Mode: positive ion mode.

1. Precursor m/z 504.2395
163.0122	4
174.1279	20	C12H16N+
187.8999	3
252.7176	3
260.1838	4
316.2065	3
405.1509	6
407.1662	20
409.1829	100	C25H29O3S+
410.1859	16
427.1934	90	C25H31O4S+
428.1961	4
445.2046	46	C25H33O5S+
448.3976	4
463.2142	79	C25H35O6S+
464.2162	13
481.2278	14
Identity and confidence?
Ion formula probably C25H39NNaO6S+. Another ion of the same compound would help confirm this. RT 298 s.

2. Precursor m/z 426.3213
81.0701	7	C6H9+
101.0598	14	C5H9O2+
105.0701	8	C8H9+
109.1013	5	C8H13+
133.1012	6	C10H13+
135.1168	5	C10H15+
145.1017	5	C11H13+
147.1166	10	C11H15+
149.1325	5	C11H17+
159.1169	25	C12H15+
161.1328	8	C12H17+
173.1328	7	C13H17+
193.1226	5	C12H17O2+
199.1479	5	C15H19+
213.1640	7	C16H21+
319.2423	7
337.2527	20	C24H33O+
355.2632	100	C24H35O2+
356.2672	16
373.2737	51	C24H37O3+
374.2780	8
391.2873	10
Which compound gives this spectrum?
Likely Muricholic acid, CC(CCC(=O)O)C1CCC2C3C(O)C(O)C4CC(O)CCC4(C)C3CCC12C (C24H40O5, [M+NH4]+). Likely class: Steroids and steroid derivatives. RT 282 s.
Chance of each structure for C24H40O5 [M+NH4]+: Muricholic acid, CC(CCC(=O)O)C1CCC2C3C(O)C(O)C4CC(O)CCC4(C)C3CCC12C (0.72); CC(CCC(=O)O)C1CCC2C3C(O)CC4CC(O)CCC4(C)C3C(O)CC12C (0.05); other (0.23)

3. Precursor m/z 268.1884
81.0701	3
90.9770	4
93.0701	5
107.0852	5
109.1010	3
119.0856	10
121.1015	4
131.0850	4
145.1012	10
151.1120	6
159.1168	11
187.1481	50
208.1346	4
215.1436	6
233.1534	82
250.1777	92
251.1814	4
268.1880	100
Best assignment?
Neutral losses: H2O to 250.1777. Low-mass fragments fit 107.0852 C8H11+. No confident formula. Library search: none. RT 283 s.

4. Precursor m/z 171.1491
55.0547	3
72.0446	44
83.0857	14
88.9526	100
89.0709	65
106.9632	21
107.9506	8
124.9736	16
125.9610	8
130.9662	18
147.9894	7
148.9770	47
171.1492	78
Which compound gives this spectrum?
Likely formula C9H18N2O ([M+H]+, ion C9H19N2O+). Much of the strong signal is not assigned to this ion. RT 291 s.

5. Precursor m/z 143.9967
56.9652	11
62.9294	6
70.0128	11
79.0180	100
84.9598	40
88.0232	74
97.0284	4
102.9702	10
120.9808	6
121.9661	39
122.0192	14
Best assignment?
Likely inorganic or metal-containing ion. A better scan would help confirm this. RT 288 s.

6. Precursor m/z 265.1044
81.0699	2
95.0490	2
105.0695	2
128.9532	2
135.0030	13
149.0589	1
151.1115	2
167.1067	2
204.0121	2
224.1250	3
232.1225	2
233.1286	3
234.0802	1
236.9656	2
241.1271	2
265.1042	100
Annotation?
Ion formula probably C12H18NaO5+. Another ion of the same compound would help confirm this. RT 291 s.

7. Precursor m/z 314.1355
55.9055	3
80.9482	4
84.9597	7
90.9767	3
105.0335	5	C7H5O+
149.0597	71	C9H9O2+
156.0645	4	C7H10NO3+
214.1208	17	C12H17NNaO+
224.9218	5
249.9042	4
250.9006	7
266.9108	4
267.9322	4
268.9117	14
314.1355	100	C16H21NNaO4+ (precursor)
Annotation?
Ion formula probably C16H21NNaO4+. Another ion of the same compound would help confirm this. RT 302 s.

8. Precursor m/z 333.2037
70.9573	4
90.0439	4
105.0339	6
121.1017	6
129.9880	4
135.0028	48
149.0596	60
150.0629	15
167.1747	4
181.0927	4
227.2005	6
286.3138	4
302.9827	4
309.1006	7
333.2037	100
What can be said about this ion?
Ion formula probably C18H30NaO4+. A better scan would help confirm this. RT 300 s.

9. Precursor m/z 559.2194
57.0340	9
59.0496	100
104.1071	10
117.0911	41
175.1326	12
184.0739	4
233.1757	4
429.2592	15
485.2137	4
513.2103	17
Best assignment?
Low-mass fragments fit 117.0911 C6H13O2+, 104.1071 C5H14NO+, 59.0496 C3H7O+, 57.0340 C3H5O+. No confident formula. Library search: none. RT 296 s.

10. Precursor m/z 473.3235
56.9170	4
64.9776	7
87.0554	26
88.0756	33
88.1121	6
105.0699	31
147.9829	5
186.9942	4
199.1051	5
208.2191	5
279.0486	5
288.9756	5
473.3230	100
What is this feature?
Low-mass fragments fit 105.0699 C8H9+, 88.1121 C5H14N+, 88.0756 C4H10NO+, 87.0554 C3H7N2O+. No confident formula. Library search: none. RT 303 s.

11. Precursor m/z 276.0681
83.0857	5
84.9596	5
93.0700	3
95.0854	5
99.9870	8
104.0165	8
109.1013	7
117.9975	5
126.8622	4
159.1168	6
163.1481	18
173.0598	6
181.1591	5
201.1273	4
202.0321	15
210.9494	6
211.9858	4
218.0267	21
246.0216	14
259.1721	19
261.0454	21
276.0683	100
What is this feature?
Ion formula probably C14H14NO3S+. A better scan would help confirm this. RT 287 s.

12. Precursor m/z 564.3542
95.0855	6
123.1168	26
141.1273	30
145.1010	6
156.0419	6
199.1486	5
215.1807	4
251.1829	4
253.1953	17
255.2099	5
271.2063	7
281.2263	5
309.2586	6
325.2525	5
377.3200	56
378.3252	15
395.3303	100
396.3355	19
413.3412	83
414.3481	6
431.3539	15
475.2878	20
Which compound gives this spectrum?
Likely formula C28H50O8S ([M+NH4]+, ion C28H54NO8S+). RT 297 s.

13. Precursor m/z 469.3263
61.0400	7
145.1008	5	C11H13+
159.1171	6	C12H15+
213.1640	7	C16H21+
227.1792	3
245.1541	6	C16H21O2+
337.2522	7	C24H33O+
355.2632	100	C24H35O2+
356.2660	26
373.2740	30	C24H37O3+
374.2776	7
What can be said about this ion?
Likely formula C25H41NO6 ([M+NH4]+, ion C25H45N2O6+). RT 299 s.
Chance of each structure for C25H41NO6 [M+NH4]+: CC(CCC(=O)O)C1CCC2C3C(O)CC4CC(OC(N)=O)CCC4(C)C3CC(O)C12C (in silico) (0.22); other (0.78)

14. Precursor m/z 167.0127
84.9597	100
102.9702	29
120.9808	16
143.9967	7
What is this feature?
Likely inorganic or metal-containing ion. RT 293 s.

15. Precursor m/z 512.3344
60.0812	5	C3H10N+
86.0965	18	C5H12N+
104.1070	93	C5H14NO+
125.0000	6	C2H6O4P+
184.0733	100	C5H15NO4P+
494.3249	6	C24H49NO7P+
512.3346	19	C24H51NO8P+ (precursor)
What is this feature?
A weak lead: LPC 16:0;O, C24H50NO8P, [M+H]+. RT 288 s.

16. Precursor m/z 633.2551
187.0872	3
188.0709	3
190.0861	6	C11H12NO2+
205.0971	8	C11H13N2O2+
239.1188	4	C15H15N2O+
255.1130	14	C15H15N2O2+
271.1080	3
271.1437	7	C16H19N2O2+
273.1226	3
283.1082	4
285.1229	5	C16H17N2O3+
286.1310	6
299.1383	100	C17H19N2O3+
300.1425	9
301.1176	7	C16H17N2O4+
317.1136	4
327.1325	7
383.1615	3
427.1495	7	C22H23N2O7+
429.1657	9	C22H25N2O7+
633.2541	16	C33H37N4O9+ (precursor)
Identity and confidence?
Ion formula probably C33H37N4O9+. RT 301 s.

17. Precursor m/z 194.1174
58.0656	18	C3H8N+
89.0597	3
107.0490	3	C7H7O+
135.0440	55	C8H7O2+
136.0473	2
194.1175	100	C11H16NO2+ (precursor)
What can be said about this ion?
[M]+ of C11H16NO2; best candidate, uncertain: (4-carboxyphenyl)methyl-trimethylazanium, C[N+](C)(C)Cc1ccc(C(=O)O)cc1. RT 283 s.
Chance of each structure for C11H16NO2 [M]+: (4-carboxyphenyl)methyl-trimethylazanium, C[N+](C)(C)Cc1ccc(C(=O)O)cc1 (0.58); (3-carboxyphenyl)methyl-trimethylazanium, C[N+](C)(C)Cc1cccc(C(=O)O)c1 (0.06); other (0.36)

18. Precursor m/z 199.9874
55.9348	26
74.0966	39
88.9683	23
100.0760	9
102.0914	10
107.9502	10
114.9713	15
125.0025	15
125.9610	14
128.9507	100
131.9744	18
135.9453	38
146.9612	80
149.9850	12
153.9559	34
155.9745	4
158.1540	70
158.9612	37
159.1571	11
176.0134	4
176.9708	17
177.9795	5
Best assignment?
Likely inorganic or metal-containing ion. RT 291 s.

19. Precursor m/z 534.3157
86.0965	18	C5H12N+
104.1070	100	C5H14NO+
146.9816	17	C2H5NaO4P+
262.9229	6
351.2521	5	C21H35O4+
465.2529	10
475.2440	47	C21H41NaO8P+
534.3154	15	C24H50NNaO8P+ (precursor)
What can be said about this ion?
A weak lead: LPC 16:0;O, C24H50NO8P, [M+Na]+. RT 289 s.

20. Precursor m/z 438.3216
95.0852	4
133.1008	4
145.1008	5	C11H13+
147.1163	4	C11H15+
159.1171	6	C12H15+
199.1477	4	C15H19+
209.1326	3
213.1636	6	C16H21+
227.1780	3
245.1537	5
319.2414	4	C24H31+
337.2520	9	C24H33O+
355.2632	100	C24H35O2+
356.2657	15
373.2736	24	C24H37O3+
Annotation?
Ion formula probably C25H44NO5+. RT 298 s.

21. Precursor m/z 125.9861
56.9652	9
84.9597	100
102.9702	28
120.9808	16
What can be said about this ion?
Likely calcium adduct ion: CaC3H4NO2+. RT 293 s.

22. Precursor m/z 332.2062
69.0337	5	C4H5O+
113.0597	100	C6H9O2+
114.0631	13
135.0031	4
149.0598	24	C9H9O2+
What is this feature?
Ion formula probably C16H30NO6+. RT 294 s.
Chance of each structure for C16H26O6 [M+NH4]+: C=C(C)C(=O)OCCOCCCCOCCOC(=O)C(=C)C (0.38); other (0.62)
